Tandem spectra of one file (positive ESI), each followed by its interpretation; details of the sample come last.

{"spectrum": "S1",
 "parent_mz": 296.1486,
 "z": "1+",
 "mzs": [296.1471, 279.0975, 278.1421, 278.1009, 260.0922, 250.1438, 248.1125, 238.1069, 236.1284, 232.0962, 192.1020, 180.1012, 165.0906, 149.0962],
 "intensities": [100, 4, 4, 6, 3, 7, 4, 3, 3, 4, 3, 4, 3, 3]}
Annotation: Low-mass fragments fit 149.0962 C10H13O+. Retention 55 s.

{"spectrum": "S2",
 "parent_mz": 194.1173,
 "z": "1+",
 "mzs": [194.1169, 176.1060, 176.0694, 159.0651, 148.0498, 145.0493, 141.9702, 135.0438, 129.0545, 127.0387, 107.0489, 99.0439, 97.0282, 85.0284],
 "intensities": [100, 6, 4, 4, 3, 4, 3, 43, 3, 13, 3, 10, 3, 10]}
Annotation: Low-mass fragments fit 107.0489 C7H7O+, 99.0439 C5H7O2+, 97.0282 C5H5O2+, 85.0284 C4H5O2+. Retention 56 s.

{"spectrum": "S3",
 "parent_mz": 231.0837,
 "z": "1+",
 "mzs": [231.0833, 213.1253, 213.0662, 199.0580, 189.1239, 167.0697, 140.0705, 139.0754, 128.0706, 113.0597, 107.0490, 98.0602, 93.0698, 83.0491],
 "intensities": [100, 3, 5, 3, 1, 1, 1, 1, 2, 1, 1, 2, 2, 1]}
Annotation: Low-mass fragments fit 140.0705 C7H10NO2+, 128.0706 C6H10NO2+, 107.0490 C7H7O+, 98.0602 C5H8NO+, 93.0698 C7H9+. Retention 57 s.

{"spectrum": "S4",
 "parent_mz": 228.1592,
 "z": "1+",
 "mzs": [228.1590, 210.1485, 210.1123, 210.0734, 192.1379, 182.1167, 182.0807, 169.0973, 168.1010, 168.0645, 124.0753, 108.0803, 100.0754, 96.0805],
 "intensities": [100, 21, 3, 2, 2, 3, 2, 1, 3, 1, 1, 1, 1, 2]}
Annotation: Low-mass fragments fit 96.0805 C6H10N+. Retention 57 s.

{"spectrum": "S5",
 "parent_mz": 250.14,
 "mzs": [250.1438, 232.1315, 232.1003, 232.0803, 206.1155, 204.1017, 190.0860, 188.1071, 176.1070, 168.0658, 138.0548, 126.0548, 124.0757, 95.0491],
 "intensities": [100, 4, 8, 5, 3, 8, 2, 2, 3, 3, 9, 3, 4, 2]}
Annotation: Low-mass fragments fit 126.0548 C6H8NO2+, 124.0757 C7H10NO+, 95.0491 C6H7O+. Retention 57 s.

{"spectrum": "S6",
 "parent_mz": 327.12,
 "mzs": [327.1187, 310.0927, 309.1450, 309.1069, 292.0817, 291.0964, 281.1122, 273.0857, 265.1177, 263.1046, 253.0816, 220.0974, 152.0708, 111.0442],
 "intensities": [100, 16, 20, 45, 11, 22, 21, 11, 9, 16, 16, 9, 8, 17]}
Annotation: Low-mass fragments fit 152.0708 C8H10NO2+, 111.0442 C6H7O2+. Retention 57 s.

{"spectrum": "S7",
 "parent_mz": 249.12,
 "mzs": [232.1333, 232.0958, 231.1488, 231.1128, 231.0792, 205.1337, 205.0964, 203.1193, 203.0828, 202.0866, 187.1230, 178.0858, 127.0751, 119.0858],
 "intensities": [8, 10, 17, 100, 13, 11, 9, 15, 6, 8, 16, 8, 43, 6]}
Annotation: Low-mass fragments fit 127.0751 C7H11O2+, 119.0858 C9H11+. Retention 58 s.

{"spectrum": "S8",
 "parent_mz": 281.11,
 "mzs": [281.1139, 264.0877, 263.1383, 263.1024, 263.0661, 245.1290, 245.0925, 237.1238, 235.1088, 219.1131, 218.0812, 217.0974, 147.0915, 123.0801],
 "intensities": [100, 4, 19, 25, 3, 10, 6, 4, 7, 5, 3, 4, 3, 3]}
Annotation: Low-mass fragments fit 123.0801 C8H11O+. Retention 58 s.

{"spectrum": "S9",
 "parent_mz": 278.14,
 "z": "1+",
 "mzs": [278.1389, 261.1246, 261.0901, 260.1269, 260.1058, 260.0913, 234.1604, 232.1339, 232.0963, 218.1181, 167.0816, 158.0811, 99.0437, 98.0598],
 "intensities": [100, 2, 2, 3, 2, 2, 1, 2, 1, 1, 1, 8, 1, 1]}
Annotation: Low-mass fragments fit 158.0811 C7H12NO3+, 99.0437 C5H7O2+, 98.0598 C5H8NO+. Retention 59 s.

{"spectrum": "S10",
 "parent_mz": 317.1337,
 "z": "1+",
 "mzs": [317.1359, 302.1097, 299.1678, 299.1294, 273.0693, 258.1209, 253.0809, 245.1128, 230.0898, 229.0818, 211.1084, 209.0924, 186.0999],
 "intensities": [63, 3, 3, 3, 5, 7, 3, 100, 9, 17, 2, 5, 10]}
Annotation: Unknown. Retention 60 s.

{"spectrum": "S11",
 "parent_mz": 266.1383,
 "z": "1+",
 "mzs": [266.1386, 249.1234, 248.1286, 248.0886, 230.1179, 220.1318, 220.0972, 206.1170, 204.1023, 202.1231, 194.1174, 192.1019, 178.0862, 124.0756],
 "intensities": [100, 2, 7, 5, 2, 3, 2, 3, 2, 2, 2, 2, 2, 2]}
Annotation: Low-mass fragments fit 124.0756 C7H10NO+. Retention 61 s.

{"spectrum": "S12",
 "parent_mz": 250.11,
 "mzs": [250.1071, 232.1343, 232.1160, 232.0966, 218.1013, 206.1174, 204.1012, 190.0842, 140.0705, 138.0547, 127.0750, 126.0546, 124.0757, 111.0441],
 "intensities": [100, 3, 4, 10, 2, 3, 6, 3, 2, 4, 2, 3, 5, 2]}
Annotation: Likely calcium adduct ion: CaC10H18N4O+. Confidence 0.53. Retention 62 s.

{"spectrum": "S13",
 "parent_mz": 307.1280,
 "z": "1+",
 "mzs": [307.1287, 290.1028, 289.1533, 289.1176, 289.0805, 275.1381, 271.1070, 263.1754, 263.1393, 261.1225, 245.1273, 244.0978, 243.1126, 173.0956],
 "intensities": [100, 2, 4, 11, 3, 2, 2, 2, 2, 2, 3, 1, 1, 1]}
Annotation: Unassigned. Retention 64 s.

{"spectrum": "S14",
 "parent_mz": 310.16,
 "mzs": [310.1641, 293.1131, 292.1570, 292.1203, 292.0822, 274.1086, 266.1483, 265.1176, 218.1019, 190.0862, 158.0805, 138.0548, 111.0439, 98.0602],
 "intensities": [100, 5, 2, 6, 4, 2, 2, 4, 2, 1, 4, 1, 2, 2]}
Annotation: Low-mass fragments fit 138.0548 C7H8NO2+, 111.0439 C6H7O2+, 98.0602 C5H8NO+. Retention 65 s.

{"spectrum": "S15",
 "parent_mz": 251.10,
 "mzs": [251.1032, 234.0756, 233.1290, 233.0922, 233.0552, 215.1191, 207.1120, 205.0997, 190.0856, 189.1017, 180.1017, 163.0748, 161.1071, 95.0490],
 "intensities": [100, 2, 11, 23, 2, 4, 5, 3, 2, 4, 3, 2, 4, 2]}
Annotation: Low-mass fragments fit 95.0490 C6H7O+. Retention 65 s.
